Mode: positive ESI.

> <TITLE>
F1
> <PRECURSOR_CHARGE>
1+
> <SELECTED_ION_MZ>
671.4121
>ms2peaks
1) Mz = 70.0657; rel = 1000; assignment = C4H8N+
2) Mz = 72.0812; rel = 118; assignment = C4H10N+
3) Mz = 86.0969; rel = 211; assignment = C5H12N+
4) Mz = 98.0600; rel = 57; assignment = C5H8NO+
5) Mz = 126.0551; rel = 92; assignment = C6H8NO2+
6) Mz = 169.1333; rel = 31
7) Mz = 183.1494; rel = 32
8) Mz = 185.1650; rel = 167; assignment = C10H21N2O+
9) Mz = 195.1119; rel = 48
10) Mz = 197.1281; rel = 50; assignment = C10H17N2O2+
11) Mz = 213.1598; rel = 144; assignment = C11H21N2O2+
12) Mz = 263.1387; rel = 734; assignment = C14H19N2O3+
13) Mz = 360.1912; rel = 843
Result: C35H55N6O7+; most likely C35H54N6O7 as [M+H]+. No structure assigned. RT 2.9 min.

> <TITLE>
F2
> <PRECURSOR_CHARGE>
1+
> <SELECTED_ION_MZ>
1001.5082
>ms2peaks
1) Mz = 70.0657; rel = 1000; assignment = C4H8N+
2) Mz = 115.0862; rel = 35
3) Mz = 120.0807; rel = 162; assignment = C8H10N+
4) Mz = 127.0874; rel = 82; assignment = C6H11N2O+
5) Mz = 133.0613; rel = 54; assignment = C4H9N2O3+
6) Mz = 136.0758; rel = 209; assignment = C8H10NO+
7) Mz = 155.0812; rel = 609; assignment = C7H11N2O2+
8) Mz = 183.1490; rel = 443; assignment = C10H19N2O+
9) Mz = 204.1385; rel = 57; assignment = C13H18NO+
10) Mz = 211.1451; rel = 49; assignment = C11H19N2O2+
11) Mz = 213.0868; rel = 42; assignment = C9H13N2O4+
12) Mz = 217.1336; rel = 94; assignment = C13H17N2O+
13) Mz = 217.9420; rel = 382; assignment = CNO12+
14) Mz = 229.1535; rel = 33
15) Mz = 230.1136; rel = 357; assignment = C9H16N3O4+
16) Mz = 233.1279; rel = 193; assignment = C13H17N2O2+
17) Mz = 240.1694; rel = 105; assignment = C10H20N6O+•
18) Mz = 245.1284; rel = 98; assignment = C14H17N2O2+
19) Mz = 252.1329; rel = 175; assignment = C10H16N6O2+•
20) Mz = 261.1231; rel = 108; assignment = C14H17N2O3+
21) Mz = 301.1880; rel = 37
22) Mz = 303.3238; rel = 63; assignment = C15H39N6+
23) Mz = 329.1864; rel = 46; assignment = C19H25N2O3+
24) Mz = 337.2226; rel = 444; assignment = C16H33O7+
25) Mz = 365.2172; rel = 325
26) Mz = 390.1831; rel = 45; assignment = C11H28N5O10+
27) Mz = 408.1888; rel = 58
28) Mz = 484.2926; rel = 49
29) Mz = 512.2896; rel = 62; assignment = C28H34N9O+
30) Mz = 528.2865; rel = 37
31) Mz = 577.2950; rel = 51
32) Mz = 594.3242; rel = 324
33) Mz = 741.3856; rel = 78
34) Mz = 744.4005; rel = 91
35) Mz = 772.3973; rel = 126
36) Mz = 1001.5216; rel = 159; assignment = C50H69N10O12+ precursor
Result: [M+H]+ of C50H68N10O12; a weak lead is CCC(C)C(NC(=O)C1CCCN1C(=O)CNC(=O)C1CCCN1C(=O)C(Cc1ccccc1)NC(=O)C1CCCN1C(=O)C(N)Cc1ccc(O)cc1)C(=O)N1CCCC1C(=O)NC(CC(N)=O)C(=O)O or something close to it. RT 2.9 min.
Possible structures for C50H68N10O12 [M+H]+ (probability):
  CCC(C)C(NC(=O)C1CCCN1C(=O)CNC(=O)C1CCCN1C(=O)C(Cc1ccccc1)NC(=O)C1CCCN1C(=O)C(N)Cc1ccc(O)cc1)C(=O)N1CCCC1C(=O)NC(CC(N)=O)C(=O)O, p=0.41
  something else, p=0.59

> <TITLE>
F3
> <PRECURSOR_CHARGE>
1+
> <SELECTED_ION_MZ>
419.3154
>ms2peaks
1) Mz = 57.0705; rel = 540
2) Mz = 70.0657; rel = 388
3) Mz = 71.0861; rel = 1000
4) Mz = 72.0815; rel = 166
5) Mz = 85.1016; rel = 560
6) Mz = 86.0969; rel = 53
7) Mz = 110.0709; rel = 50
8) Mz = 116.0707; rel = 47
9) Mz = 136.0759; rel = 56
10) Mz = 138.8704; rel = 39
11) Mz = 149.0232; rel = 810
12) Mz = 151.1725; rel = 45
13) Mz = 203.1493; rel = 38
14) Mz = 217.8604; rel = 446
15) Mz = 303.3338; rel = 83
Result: By mass alone: 136.0759 C8H10NO+, 110.0709 C5H8N3+, 86.0969 C5H12N+, 85.1016 C6H13+, 71.0861 C5H11+, 70.0657 C4H8N+. Commonly read as 70.0657 (proline immonium), though other structures fit. Formula: undetermined. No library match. RT 2.7 min.

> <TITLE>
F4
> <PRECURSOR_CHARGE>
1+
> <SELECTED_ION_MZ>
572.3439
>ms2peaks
1) Mz = 70.0657; rel = 1000; assignment = C4H8N+
2) Mz = 72.0813; rel = 155; assignment = C4H10N+
3) Mz = 98.0602; rel = 86; assignment = C5H8NO+
4) Mz = 120.0809; rel = 138; assignment = C8H10N+
5) Mz = 126.0550; rel = 89; assignment = C6H8NO2+
6) Mz = 169.1332; rel = 278; assignment = C9H17N2O+
7) Mz = 195.1131; rel = 40
8) Mz = 197.1283; rel = 204; assignment = C10H17N2O2+
9) Mz = 217.1332; rel = 174; assignment = C13H17N2O+
10) Mz = 245.1280; rel = 133; assignment = C14H17N2O2+
11) Mz = 279.1702; rel = 75; assignment = C15H23N2O3+
12) Mz = 360.1933; rel = 37
13) Mz = 376.2220; rel = 110
14) Mz = 473.2751; rel = 382; assignment = C25H37N4O5+ loss of C5H9NO
Result: [M+H]+ of C30H45N5O6; a weak lead is CC(C)CC(NC(=O)C(Cc1ccccc1)NC(=O)C1CCCN1C(=O)C1CCCN1C(=O)C(N)C(C)C)C(=O)O or something close to it. RT 2.8 min.
Possible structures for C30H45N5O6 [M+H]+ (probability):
  CC(C)CC(NC(=O)C(Cc1ccccc1)NC(=O)C1CCCN1C(=O)C1CCCN1C(=O)C(N)C(C)C)C(=O)O, p=0.61
  something else, p=0.39

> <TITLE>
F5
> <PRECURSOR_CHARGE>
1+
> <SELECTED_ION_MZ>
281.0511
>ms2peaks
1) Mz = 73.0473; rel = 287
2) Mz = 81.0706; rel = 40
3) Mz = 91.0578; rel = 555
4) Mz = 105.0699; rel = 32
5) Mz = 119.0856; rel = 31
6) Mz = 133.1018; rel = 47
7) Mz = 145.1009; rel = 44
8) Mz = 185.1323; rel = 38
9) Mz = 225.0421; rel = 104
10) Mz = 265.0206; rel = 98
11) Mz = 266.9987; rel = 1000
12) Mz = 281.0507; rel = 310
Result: Likely siloxane background ion. RT 2.8 min.

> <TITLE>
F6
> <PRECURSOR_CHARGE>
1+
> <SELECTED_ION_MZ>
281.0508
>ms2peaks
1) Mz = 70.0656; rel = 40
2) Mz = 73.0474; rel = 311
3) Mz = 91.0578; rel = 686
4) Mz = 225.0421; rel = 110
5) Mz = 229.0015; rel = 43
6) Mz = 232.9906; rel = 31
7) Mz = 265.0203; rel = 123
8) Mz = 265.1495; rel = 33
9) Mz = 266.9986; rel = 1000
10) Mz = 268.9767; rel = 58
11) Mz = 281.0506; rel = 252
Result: Likely siloxane background ion. RT 2.9 min.

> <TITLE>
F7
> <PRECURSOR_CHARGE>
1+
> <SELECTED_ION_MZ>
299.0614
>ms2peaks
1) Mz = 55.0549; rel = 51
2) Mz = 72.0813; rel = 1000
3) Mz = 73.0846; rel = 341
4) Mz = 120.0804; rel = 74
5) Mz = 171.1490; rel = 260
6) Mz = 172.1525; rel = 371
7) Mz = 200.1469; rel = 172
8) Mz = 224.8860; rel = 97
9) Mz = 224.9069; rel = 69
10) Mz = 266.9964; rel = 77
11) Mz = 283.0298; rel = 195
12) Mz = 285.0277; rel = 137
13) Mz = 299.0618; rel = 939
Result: Tentative composition C12H16N2O3PS+. A better scan would help confirm this. RT 2.7 min.

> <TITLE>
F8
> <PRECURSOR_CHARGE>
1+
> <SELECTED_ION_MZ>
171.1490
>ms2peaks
1) Mz = 55.0549; rel = 116; assignment = C4H7+
2) Mz = 72.0449; rel = 1000; assignment = C3H6NO+ loss of C6H13N
3) Mz = 72.0814; rel = 161; assignment = C4H10N+ loss of C5H9NO
4) Mz = 83.0860; rel = 276; assignment = C6H11+ loss of C3H8N2O
5) Mz = 89.0714; rel = 936; assignment = C3H9N2O+ loss of C6H10
6) Mz = 100.1123; rel = 79; assignment = C6H14N+ loss of C3H5NO
7) Mz = 171.1490; rel = 842; assignment = C9H19N2O+ precursor
Result: C9H19N2O+; most likely C9H18N2O as [M+H]+. No structure assigned. RT 2.9 min.
Possible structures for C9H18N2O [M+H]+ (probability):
  3-Cyclohexyl-1,1-dimethylurea, CN(C)C(=O)NC1CCCCC1, p=0.28
  something else, p=0.72

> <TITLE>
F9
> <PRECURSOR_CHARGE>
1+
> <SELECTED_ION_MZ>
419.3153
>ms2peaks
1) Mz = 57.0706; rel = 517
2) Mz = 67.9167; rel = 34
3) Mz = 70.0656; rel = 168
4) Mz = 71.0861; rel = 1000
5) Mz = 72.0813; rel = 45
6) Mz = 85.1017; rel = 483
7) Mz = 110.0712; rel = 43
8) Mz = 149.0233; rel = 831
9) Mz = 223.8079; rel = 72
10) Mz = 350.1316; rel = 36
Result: By mass alone: 85.1017 C6H13+, 71.0861 C5H11+, 70.0656 C4H8N+. Commonly read as 70.0656 (proline immonium), though other structures fit. Formula: undetermined. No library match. RT 2.8 min.

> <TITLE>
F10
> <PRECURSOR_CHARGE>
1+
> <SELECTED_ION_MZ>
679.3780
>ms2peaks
1) Mz = 70.0658; rel = 22
2) Mz = 138.0522; rel = 71; assignment = C5H9NNaO2+
3) Mz = 235.1052; rel = 73; assignment = C10H16N2NaO3+
4) Mz = 292.1994; rel = 102; assignment = C14H27N3NaO2+
5) Mz = 334.1728; rel = 26; assignment = C12H24N5O6+
6) Mz = 338.2056; rel = 89; assignment = C15H29N3NaO4+
7) Mz = 382.1746; rel = 54; assignment = C19H25N3NaO4+
8) Mz = 433.2441; rel = 21
9) Mz = 435.2573; rel = 251
10) Mz = 486.3051; rel = 24
11) Mz = 531.3264; rel = 24
12) Mz = 532.3099; rel = 658; assignment = C25H43N5NaO6+
13) Mz = 679.3781; rel = 1000; assignment = C34H52N6NaO7+ precursor
Result: Likely CC(C)C(N)C(=O)NC(C(=O)NC(C(=O)N1CCCC1C(=O)N1CCCC1C(=O)NC(Cc1ccccc1)C(=O)O)C(C)C)C(C)C or a close isomer (C34H52N6O7, [M+Na]+). RT 2.9 min.
Possible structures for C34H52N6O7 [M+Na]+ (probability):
  CC(C)C(N)C(=O)NC(C(=O)NC(C(=O)N1CCCC1C(=O)N1CCCC1C(=O)NC(Cc1ccccc1)C(=O)O)C(C)C)C(C)C, p=0.75
  something else, p=0.25

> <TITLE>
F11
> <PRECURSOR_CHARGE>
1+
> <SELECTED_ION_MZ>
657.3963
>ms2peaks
1) Mz = 70.0657; rel = 1000; assignment = C4H8N+
2) Mz = 72.0813; rel = 246; assignment = C4H10N+
3) Mz = 98.0604; rel = 61; assignment = C5H8NO+
4) Mz = 126.0550; rel = 97; assignment = C6H8NO2+
5) Mz = 169.1334; rel = 66; assignment = C9H17N2O+
6) Mz = 171.1490; rel = 173; assignment = C9H19N2O+
7) Mz = 195.1127; rel = 62; assignment = C10H15N2O2+
8) Mz = 197.1284; rel = 77; assignment = C10H17N2O2+
9) Mz = 199.1440; rel = 183; assignment = C10H19N2O2+
10) Mz = 263.1386; rel = 786; assignment = C14H19N2O3+
11) Mz = 360.1913; rel = 917; assignment = C19H26N3O4+
Result: [M+H]+ of C34H52N6O7; a weak lead is CC(C)C(N)C(=O)NC(C(=O)NC(C(=O)N1CCCC1C(=O)N1CCCC1C(=O)NC(Cc1ccccc1)C(=O)O)C(C)C)C(C)C or something close to it. Class: Polypeptides. RT 2.8 min.
Possible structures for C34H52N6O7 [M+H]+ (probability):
  CC(C)C(N)C(=O)NC(C(=O)NC(C(=O)N1CCCC1C(=O)N1CCCC1C(=O)NC(Cc1ccccc1)C(=O)O)C(C)C)C(C)C, p=0.68
  something else, p=0.32

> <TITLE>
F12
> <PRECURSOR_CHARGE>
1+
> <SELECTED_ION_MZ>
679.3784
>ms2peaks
1) Mz = 70.0656; rel = 62; assignment = C4H8N+
2) Mz = 131.8312; rel = 23
3) Mz = 138.0527; rel = 79; assignment = C5H9NNaO2+
4) Mz = 140.0680; rel = 22
5) Mz = 235.1049; rel = 64
6) Mz = 292.1988; rel = 110; assignment = C11H26N5O4+
7) Mz = 303.3340; rel = 38
8) Mz = 334.1720; rel = 25
9) Mz = 338.2046; rel = 95
10) Mz = 382.1748; rel = 70; assignment = C19H25N3NaO4+
11) Mz = 419.2626; rel = 31
12) Mz = 435.2582; rel = 294; assignment = C20H36N4NaO5+
13) Mz = 486.3046; rel = 33; assignment = C24H41N5NaO4+
14) Mz = 532.3102; rel = 720; assignment = C25H43N5NaO6+
15) Mz = 679.3784; rel = 1000; assignment = C34H52N6NaO7+ precursor
Result: Likely CC(C)C(N)C(=O)NC(C(=O)NC(C(=O)N1CCCC1C(=O)N1CCCC1C(=O)NC(Cc1ccccc1)C(=O)O)C(C)C)C(C)C or a close isomer (C34H52N6O7, [M+Na]+). RT 2.8 min.
Possible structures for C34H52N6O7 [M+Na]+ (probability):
  CC(C)C(N)C(=O)NC(C(=O)NC(C(=O)N1CCCC1C(=O)N1CCCC1C(=O)NC(Cc1ccccc1)C(=O)O)C(C)C)C(C)C, p=0.75
  something else, p=0.25

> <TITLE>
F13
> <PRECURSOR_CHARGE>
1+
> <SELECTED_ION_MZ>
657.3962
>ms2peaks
1) Mz = 70.0657; rel = 1000; assignment = C4H8N+
2) Mz = 72.0813; rel = 267; assignment = C4H10N+
3) Mz = 98.0604; rel = 72; assignment = C5H8NO+
4) Mz = 126.0550; rel = 107; assignment = C6H8NO2+
5) Mz = 166.0863; rel = 31
6) Mz = 169.1335; rel = 65; assignment = C9H17N2O+
7) Mz = 171.1491; rel = 188; assignment = C9H19N2O+
8) Mz = 195.1126; rel = 63; assignment = C10H15N2O2+
9) Mz = 197.1284; rel = 85; assignment = C10H17N2O2+
10) Mz = 199.1440; rel = 183; assignment = C10H19N2O2+
11) Mz = 263.1386; rel = 850; assignment = C14H19N2O3+
12) Mz = 360.1912; rel = 855
Result: [M+H]+ of C34H52N6O7; a weak lead is CC(C)C(N)C(=O)NC(C(=O)NC(C(=O)N1CCCC1C(=O)N1CCCC1C(=O)NC(Cc1ccccc1)C(=O)O)C(C)C)C(C)C or something close to it. Class: Polypeptides. RT 2.9 min.
Possible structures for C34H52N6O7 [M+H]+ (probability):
  CC(C)C(N)C(=O)NC(C(=O)NC(C(=O)N1CCCC1C(=O)N1CCCC1C(=O)NC(Cc1ccccc1)C(=O)O)C(C)C)C(C)C, p=0.68
  something else, p=0.32

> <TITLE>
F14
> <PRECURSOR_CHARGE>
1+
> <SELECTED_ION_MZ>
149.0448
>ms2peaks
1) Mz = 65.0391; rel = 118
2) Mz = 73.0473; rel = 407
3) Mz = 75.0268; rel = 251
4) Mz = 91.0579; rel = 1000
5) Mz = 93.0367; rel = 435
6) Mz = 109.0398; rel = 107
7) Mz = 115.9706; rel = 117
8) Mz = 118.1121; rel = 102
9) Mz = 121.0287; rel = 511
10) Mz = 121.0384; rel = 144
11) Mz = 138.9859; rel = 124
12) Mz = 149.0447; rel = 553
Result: Formula: undetermined. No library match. RT 2.7 min.

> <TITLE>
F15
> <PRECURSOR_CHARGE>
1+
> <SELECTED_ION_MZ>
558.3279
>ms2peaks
1) Mz = 70.0657; rel = 1000; assignment = C4H8N+
2) Mz = 72.0814; rel = 93; assignment = C4H10N+
3) Mz = 98.0602; rel = 57; assignment = C5H8NO+
4) Mz = 126.0551; rel = 89; assignment = C6H8NO2+
5) Mz = 171.1491; rel = 48; assignment = C9H19N2O+
6) Mz = 195.1121; rel = 41; assignment = C10H15N2O2+
7) Mz = 199.1435; rel = 33
8) Mz = 221.8740; rel = 40
9) Mz = 263.1387; rel = 746; assignment = C14H19N2O3+
10) Mz = 360.1914; rel = 686; assignment = C19H26N3O4+
Result: Likely CC(C)C(N)C(=O)NC(C(=O)N1CCCC1C(=O)N1CCCC1C(=O)NC(Cc1ccccc1)C(=O)O)C(C)C or a close isomer (C29H43N5O6, [M+H]+). Class: Polypeptides. RT 2.7 min.
Possible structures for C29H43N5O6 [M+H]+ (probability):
  CC(C)C(N)C(=O)NC(C(=O)N1CCCC1C(=O)N1CCCC1C(=O)NC(Cc1ccccc1)C(=O)O)C(C)C, p=0.77
  something else, p=0.23

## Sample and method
The study covers: Botrytis cinerea, Bacillus subtilis
Acquired on: Q Exactive HF
Sample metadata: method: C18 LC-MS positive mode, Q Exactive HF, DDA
Data set: Botrytis-Bacillus - Interaction
Accession: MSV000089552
